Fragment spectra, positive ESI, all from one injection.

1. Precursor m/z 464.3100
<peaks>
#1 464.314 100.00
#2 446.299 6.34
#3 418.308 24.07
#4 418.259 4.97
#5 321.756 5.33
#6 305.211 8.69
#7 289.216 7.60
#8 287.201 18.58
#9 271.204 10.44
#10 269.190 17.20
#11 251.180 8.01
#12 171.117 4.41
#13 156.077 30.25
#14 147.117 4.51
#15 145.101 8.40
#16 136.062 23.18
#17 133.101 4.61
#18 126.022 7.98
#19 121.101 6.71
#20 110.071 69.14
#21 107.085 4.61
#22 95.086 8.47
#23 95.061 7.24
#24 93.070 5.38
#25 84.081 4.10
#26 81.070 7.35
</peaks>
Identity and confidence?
Small ions: 171.117 C13H15+, 156.077 C6H10N3O2+, 147.117 C11H15+, 145.101 C11H13+, 136.062 C5H6N5+, 133.101 C10H13+, 121.101 C9H13+, 110.071 C5H8N3+, 107.085 C8H11+, 95.086 C7H11+, 95.061 C5H7N2+, 93.070 C7H9+, 84.081 C5H10N+, 81.070 C6H9+. Often a marker: 136.062 (protonated adenine), 110.071 (histidine immonium); isomers are possible. No formula scored well. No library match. tR 4.4 min.

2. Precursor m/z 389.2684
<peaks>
#1 372.258 10.33
#2 371.258 66.99 <C24H35O3+>
#3 371.184 10.60
#4 354.255 5.92
#5 353.247 100.00 <C24H33O2+>
#6 335.237 29.35 <C24H31O+>
#7 325.254 24.10
#8 325.216 5.58 <C22H29O2+>
#9 317.227 5.88 <C24H29+>
#10 311.291 5.34
#11 307.245 6.76
#12 305.771 5.27
#13 299.201 5.22 <C20H27O2+>
#14 227.179 7.54 <C17H23+>
#15 211.147 8.89 <C16H19+>
#16 199.148 8.33 <C15H19+>
#17 197.132 7.91 <C15H17+>
#18 185.133 6.13 <C14H17+>
#19 169.100 6.56 <C13H13+>
#20 159.117 10.46 <C12H15+>
#21 157.101 9.93 <C12H13+>
#22 147.116 8.98 <C11H15+>
#23 145.101 8.59 <C11H13+>
#24 133.102 7.21 <C10H13+>
#25 121.101 8.03 <C9H13+>
#26 119.085 10.81 <C9H11+>
#27 109.101 7.68 <C8H13+>
#28 107.085 10.58 <C8H11+>
#29 105.070 7.79 <C8H9+>
#30 95.086 10.71 <C7H11+>
#31 93.070 21.44 <C7H9+>
#32 91.054 5.33 <C7H7+>
#33 85.065 7.01 <C5H9O+>
#34 83.086 7.69 <C6H11+>
#35 81.070 29.42 <C6H9+>
#36 71.050 6.50 <C4H7O+>
</peaks>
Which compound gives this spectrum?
Ion formula C24H37O4+; adduct and structure open. Class: Steroids and steroid derivatives. A better scan would help confirm this. tR 4.4 min.

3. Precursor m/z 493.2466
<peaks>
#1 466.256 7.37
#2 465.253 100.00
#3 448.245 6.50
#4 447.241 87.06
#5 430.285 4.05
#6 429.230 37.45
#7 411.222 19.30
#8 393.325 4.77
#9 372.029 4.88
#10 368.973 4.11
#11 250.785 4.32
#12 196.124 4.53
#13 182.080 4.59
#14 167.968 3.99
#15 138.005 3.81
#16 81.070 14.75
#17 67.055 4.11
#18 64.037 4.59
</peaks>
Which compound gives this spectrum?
Mass differences fit CO to 465.253, CH2O2 to 447.241, CH2O2 + H2O to 429.230. Small ions: 81.070 C6H9+. Ranked ion formulas (unconfirmed): C24H37N4O5S+ (score 0.22, explains 65%). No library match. tR 4.5 min.

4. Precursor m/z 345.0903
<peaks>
#1 345.092 12.96 <C17H17N2O4S+ precursor>
#2 274.053 18.69 <C14H12NO3S+>
#3 256.042 6.93 <C14H10NO2S+>
#4 229.051 7.26
#5 228.048 100.00 <C13H10NOS+>
</peaks>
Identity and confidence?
Likely formula C17H16N2O4S ([M+H]+, ion C17H17N2O4S+). A better scan would help confirm this. tR 4.4 min.

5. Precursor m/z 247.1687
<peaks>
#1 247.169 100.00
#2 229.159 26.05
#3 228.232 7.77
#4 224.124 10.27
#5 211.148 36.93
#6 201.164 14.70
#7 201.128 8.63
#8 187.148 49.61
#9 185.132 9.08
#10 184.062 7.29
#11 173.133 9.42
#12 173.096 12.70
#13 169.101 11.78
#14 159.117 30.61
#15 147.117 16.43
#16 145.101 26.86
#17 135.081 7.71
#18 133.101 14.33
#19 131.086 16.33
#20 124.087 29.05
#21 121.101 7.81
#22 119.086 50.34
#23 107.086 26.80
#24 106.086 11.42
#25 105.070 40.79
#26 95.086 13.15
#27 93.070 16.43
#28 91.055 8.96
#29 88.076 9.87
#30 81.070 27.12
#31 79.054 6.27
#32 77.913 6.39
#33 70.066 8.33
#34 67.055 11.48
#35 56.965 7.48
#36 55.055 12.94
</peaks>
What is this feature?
Possibly a dimer of the ion at 124.087. Mass differences fit H2O to 229.159, 2 H2O to 211.148, CH2O2 to 201.164, C2H4O2 to 187.148. Small ions: 173.133 C13H17+, 159.117 C12H15+, 147.117 C11H15+, 145.101 C11H13+, 135.081 C9H11O+, 133.101 C10H13+, 131.086 C10H11+, 121.101 C9H13+, 119.086 C9H11+, 107.086 C8H11+, 105.070 C8H9+, 95.086 C7H11+, 93.070 C7H9+, 91.055 C7H7+, 81.070 C6H9+, 79.054 C6H7+, 67.055 C5H7+, 55.055 C4H7+. Often a marker: 91.055 (benzyl or tropylium); isomers are possible. No formula scored well. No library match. tR 4.4 min.

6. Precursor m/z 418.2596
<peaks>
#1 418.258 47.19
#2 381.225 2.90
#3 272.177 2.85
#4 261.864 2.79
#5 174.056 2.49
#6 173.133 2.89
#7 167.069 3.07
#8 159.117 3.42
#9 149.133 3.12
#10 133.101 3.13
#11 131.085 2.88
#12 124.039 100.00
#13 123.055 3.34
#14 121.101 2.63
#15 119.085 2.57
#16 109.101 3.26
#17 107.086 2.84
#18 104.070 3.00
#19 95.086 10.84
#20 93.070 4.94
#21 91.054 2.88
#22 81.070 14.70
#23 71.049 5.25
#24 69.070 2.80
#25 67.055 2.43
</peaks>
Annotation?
Small ions: 124.039 C6H6NO2+, 95.086 C7H11+, 81.070 C6H9+, 71.049 C4H7O+. No formula scored well. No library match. tR 4.3 min.

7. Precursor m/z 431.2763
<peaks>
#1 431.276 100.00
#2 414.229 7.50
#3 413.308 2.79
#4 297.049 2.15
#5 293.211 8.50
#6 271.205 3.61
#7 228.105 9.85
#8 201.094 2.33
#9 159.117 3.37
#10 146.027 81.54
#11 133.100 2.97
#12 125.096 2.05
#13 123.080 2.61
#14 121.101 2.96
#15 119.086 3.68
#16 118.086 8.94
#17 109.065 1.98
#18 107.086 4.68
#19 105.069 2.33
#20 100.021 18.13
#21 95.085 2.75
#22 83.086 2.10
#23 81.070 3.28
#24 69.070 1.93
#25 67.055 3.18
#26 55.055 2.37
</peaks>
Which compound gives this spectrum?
Ion formula C24H40NaO5+; adduct and structure open. A better scan would help confirm this. tR 4.4 min.

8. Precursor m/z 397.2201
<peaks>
#1 397.216 100.00
#2 379.212 66.78 <C21H31O6+>
#3 315.195 20.17 <C20H27O3+>
#4 297.188 15.49
#5 292.692 16.01
#6 227.128 74.76 <C12H19O4+>
#7 213.163 20.11 <C16H21+>
#8 191.106 23.15 <C12H15O2+>
#9 189.112 19.28 <C9H17O4+>
#10 163.112 28.18 <C11H15O+>
#11 161.132 25.28 <C12H17+>
#12 159.117 38.15 <C12H15+>
#13 153.091 67.64 <C9H13O2+>
#14 149.133 17.36 <C11H17+>
#15 147.117 24.64 <C11H15+>
#16 145.101 71.55 <C11H13+>
#17 135.117 25.47 <C10H15+>
#18 135.080 18.17 <C9H11O+>
#19 133.101 32.75 <C10H13+>
#20 125.096 21.86 <C8H13O+>
#21 121.101 32.12 <C9H13+>
#22 119.085 59.23 <C9H11+>
#23 109.101 27.88 <C8H13+>
#24 109.065 16.61 <C7H9O+>
#25 107.086 26.55 <C8H11+>
#26 107.049 15.80 <C7H7O+>
#27 105.070 20.89 <C8H9+>
#28 97.101 23.97 <C7H13+>
#29 95.085 81.76 <C7H11+>
#30 93.070 34.89 <C7H9+>
#31 91.054 15.08 <C7H7+>
#32 81.070 73.56 <C6H9+>
#33 79.054 18.19 <C6H7+>
#34 71.049 13.32 <C4H7O+>
#35 67.054 18.86 <C5H7+>
#36 55.055 15.47 <C4H7+>
</peaks>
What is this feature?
Likely formula C21H32O7 ([M+H]+, ion C21H33O7+). A better scan would help confirm this. tR 4.4 min.

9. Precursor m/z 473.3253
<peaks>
#1 473.327 27.91 <C27H46NaO5+ precursor>
#2 437.304 2.98
#3 433.287 7.03
#4 432.280 75.39
#5 431.277 100.00 <C24H40NaO5+>
#6 233.155 2.32
#7 191.143 2.50
#8 189.163 2.73
#9 187.148 3.61
#10 185.133 2.36
#11 175.148 2.21
#12 175.112 2.76
#13 173.133 7.64 <C13H17+>
#14 171.117 2.11
#15 161.133 2.86
#16 159.117 7.56 <C12H15+>
#17 157.101 2.52
#18 149.133 2.88
#19 147.117 3.43
#20 146.021 6.35
#21 145.101 6.94 <C11H13+>
#22 137.096 3.19
#23 135.117 2.33
#24 133.102 3.51
#25 131.086 3.46
#26 127.112 2.30
#27 121.102 7.51 <C9H13+>
#28 119.086 3.98
#29 109.101 2.93
#30 107.086 3.14
#31 105.070 2.78
#32 95.086 8.35 <C7H11+>
#33 93.070 2.25
#34 81.070 2.83
#35 69.070 2.20
</peaks>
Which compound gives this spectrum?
Best ion formula, uncertain: C27H46NaO5+. tR 4.5 min.
Structure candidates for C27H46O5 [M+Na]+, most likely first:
0.30 CC(C)OC(=O)CCC(C)C1CCC2C3C(O)C(O)C4CC(O)CCC4(C)C3CCC12C
0.04 CCCOC(=O)CCC(C)C1CCC2C3C(O)CC4CC(O)CCC4(C)C3CC(O)C12C
0.03 CC(C)OC1CC2CC(O)CCC2(C)C2CC(O)C3(C)C(C(C)CCC(=O)O)CCC3C12
0.03 CC(C)OC(=O)CCC(C)C1CCC2C3C(O)CC4CC(O)CCC4(C)C3CC(O)C12C
0.60 something else

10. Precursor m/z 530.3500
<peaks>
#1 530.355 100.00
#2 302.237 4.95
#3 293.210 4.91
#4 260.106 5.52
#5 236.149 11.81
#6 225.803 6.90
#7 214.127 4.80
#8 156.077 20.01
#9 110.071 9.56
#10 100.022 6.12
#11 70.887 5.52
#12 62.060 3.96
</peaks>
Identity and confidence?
Small ions: 156.077 C6H10N3O2+, 110.071 C5H8N3+, 62.060 C2H8NO+. Often a marker: 110.071 (histidine immonium); isomers are possible. No formula scored well. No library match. tR 4.4 min.

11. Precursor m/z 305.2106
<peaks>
#1 305.212 77.59 <C19H29O3+ precursor>
#2 287.200 31.57 <C19H27O2+>
#3 287.165 11.03
#4 277.182 8.18
#5 250.137 7.40
#6 204.175 13.83
#7 193.123 15.03 <C12H17O2+>
#8 187.149 9.45 <C14H19+>
#9 181.105 10.71
#10 180.102 100.00
#11 179.107 8.44 <C11H15O2+>
#12 171.116 8.97 <C13H15+>
#13 167.994 16.05
#14 159.118 10.78 <C12H15+>
#15 149.133 9.11 <C11H17+>
#16 147.117 9.58 <C11H15+>
#17 145.102 13.65 <C11H13+>
#18 137.097 13.71 <C9H13O+>
#19 135.117 15.36 <C10H15+>
#20 135.081 8.39 <C9H11O+>
#21 133.101 24.56 <C10H13+>
#22 131.086 8.28 <C10H11+>
#23 123.081 10.55 <C8H11O+>
#24 121.102 15.10 <C9H13+>
#25 119.085 14.34 <C9H11+>
#26 109.101 27.39 <C8H13+>
#27 107.086 35.08 <C8H11+>
#28 105.070 11.49 <C8H9+>
#29 97.101 7.65 <C7H13+>
#30 95.086 41.53 <C7H11+>
#31 93.070 13.59 <C7H9+>
#32 91.055 9.16 <C7H7+>
#33 83.086 17.00 <C6H11+>
#34 81.070 17.58 <C6H9+>
#35 69.070 12.72 <C5H9+>
#36 55.055 11.61 <C4H7+>
</peaks>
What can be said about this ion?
Likely formula C19H28O3 ([M+H]+, ion C19H29O3+). tR 4.5 min.
Structure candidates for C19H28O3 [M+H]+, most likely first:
0.04 11-Ketoandrosterone, CC12CC(=O)C3C(CCC4CC(O)CCC43C)C1CCC2=O
0.04 CC1=C2CCC(C)C(C)(CCC3=CC(=O)OC3O)C2CCC1
0.03 C=C(C=O)CCC1C(=C)CCC2C(C)(C(=O)O)CCCC12C
0.89 something else

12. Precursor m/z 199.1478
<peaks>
#1 199.148 100.00 <C15H19+ precursor>
#2 183.062 3.65
#3 171.117 18.07 <C13H15+>
#4 157.101 45.41 <C12H13+>
#5 143.085 18.85 <C11H11+>
#6 125.002 5.76
#7 121.101 3.68 <C9H13+>
#8 116.962 4.79
#9 100.076 19.20
#10 93.070 5.04 <C7H9+>
#11 92.058 3.84
#12 91.054 18.65 <C7H7+>
#13 83.086 3.90 <C6H11+>
#14 74.097 80.22
#15 59.089 2.89
#16 50.048 2.72
</peaks>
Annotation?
Best ion formula, uncertain: C15H19+. tR 4.5 min.

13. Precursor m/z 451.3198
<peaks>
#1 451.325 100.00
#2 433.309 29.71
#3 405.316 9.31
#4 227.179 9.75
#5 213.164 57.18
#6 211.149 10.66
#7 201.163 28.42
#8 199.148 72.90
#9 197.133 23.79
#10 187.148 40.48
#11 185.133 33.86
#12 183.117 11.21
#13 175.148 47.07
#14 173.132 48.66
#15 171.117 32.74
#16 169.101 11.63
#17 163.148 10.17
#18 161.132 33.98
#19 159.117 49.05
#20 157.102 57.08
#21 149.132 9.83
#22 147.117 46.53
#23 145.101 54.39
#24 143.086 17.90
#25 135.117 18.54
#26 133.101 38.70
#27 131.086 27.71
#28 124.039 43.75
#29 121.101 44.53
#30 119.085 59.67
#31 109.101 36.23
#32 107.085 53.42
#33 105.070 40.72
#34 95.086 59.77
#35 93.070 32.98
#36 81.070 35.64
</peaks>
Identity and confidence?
Mass differences fit H2O to 433.309. Small ions: 173.132 C13H17+, 171.117 C13H15+, 169.101 C13H13+, 163.148 C12H19+, 161.132 C12H17+, 159.117 C12H15+, 157.102 C12H13+, 149.132 C11H17+, 147.117 C11H15+, 145.101 C11H13+, 143.086 C11H11+, 135.117 C10H15+, 133.101 C10H13+, 131.086 C10H11+, 124.039 C6H6NO2+, 121.101 C9H13+, 119.085 C9H11+, 109.101 C8H13+, 107.085 C8H11+, 105.070 C8H9+, 95.086 C7H11+, 93.070 C7H9+, 81.070 C6H9+. No formula scored well. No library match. tR 4.5 min.

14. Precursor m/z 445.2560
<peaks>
#1 445.257 100.00 <C24H38NaO6+ precursor>
#2 308.217 4.95
#3 271.207 18.09
#4 268.175 5.52
#5 189.164 7.38 <C14H21+>
#6 173.133 11.22 <C13H17+>
#7 171.117 6.43 <C13H15+>
#8 161.133 10.03 <C12H17+>
#9 159.117 11.10 <C12H15+>
#10 147.117 6.24 <C11H15+>
#11 145.101 8.71 <C11H13+>
#12 133.101 5.90 <C10H13+>
#13 128.827 4.53
#14 121.101 8.01 <C9H13+>
#15 119.086 19.63 <C9H11+>
#16 113.898 4.58
#17 109.101 21.19 <C8H13+>
#18 109.065 5.23 <C7H9O+>
#19 107.086 8.51 <C8H11+>
#20 105.070 4.88 <C8H9+>
#21 95.086 18.36 <C7H11+>
#22 81.070 19.67 <C6H9+>
#23 69.070 4.39 <C5H9+>
#24 55.055 6.26 <C4H7+>
</peaks>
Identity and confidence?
Best ion formula, uncertain: C24H38NaO6+. A better scan would help confirm this. tR 4.4 min.

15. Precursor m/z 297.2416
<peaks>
#1 282.161 7.83
#2 279.231 9.26 <C18H31O2+>
#3 279.174 6.74
#4 269.190 9.42
#5 261.222 7.52 <C18H29O+>
#6 259.229 4.54
#7 252.183 9.42
#8 251.179 100.00
#9 250.938 9.05
#10 236.156 23.03
#11 232.929 20.49
#12 223.095 4.86
#13 209.133 10.79
#14 197.133 8.30
#15 196.118 5.21
#16 195.116 75.52
#17 183.117 7.37
#18 181.102 14.32
#19 171.116 7.84
#20 157.101 26.31 <C12H13+>
#21 145.101 89.37 <C11H13+>
#22 143.086 5.76 <C11H11+>
#23 133.101 4.83 <C10H13+>
#24 131.086 23.78 <C10H11+>
#25 121.101 9.36 <C9H13+>
#26 119.086 10.21 <C9H11+>
#27 117.070 4.78 <C9H9+>
#28 109.101 9.68 <C8H13+>
#29 107.085 17.72 <C8H11+>
#30 105.070 9.13 <C8H9+>
#31 95.086 31.83 <C7H11+>
#32 93.070 10.19 <C7H9+>
#33 81.070 24.00 <C6H9+>
#34 79.055 5.79 <C6H7+>
#35 69.070 8.99 <C5H9+>
#36 67.055 17.18 <C5H7+>
</peaks>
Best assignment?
Ion formula C18H33O3+; adduct and structure open. tR 4.4 min.

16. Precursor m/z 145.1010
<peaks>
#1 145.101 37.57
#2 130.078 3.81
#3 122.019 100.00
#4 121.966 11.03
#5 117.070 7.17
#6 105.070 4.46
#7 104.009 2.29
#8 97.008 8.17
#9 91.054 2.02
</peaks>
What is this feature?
Best ion formula, uncertain: C11H13+. A better scan would help confirm this. Some main peaks are unassigned, so the spectrum may be mixed. tR 4.4 min.

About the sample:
Organism or sample type: Mus musculus
Instrument: Q Exactive
Extract: methanol-water (1:1)
Time: surgery
Strain: C57BL/6N
Latitude and longitude as deposited: 42.06 N, 87.67 W
Sleep: sleep deprivation
Treatment: MV
Material: stool
Method: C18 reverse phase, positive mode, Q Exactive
Dataset: ONR Primary - Stool
Accession: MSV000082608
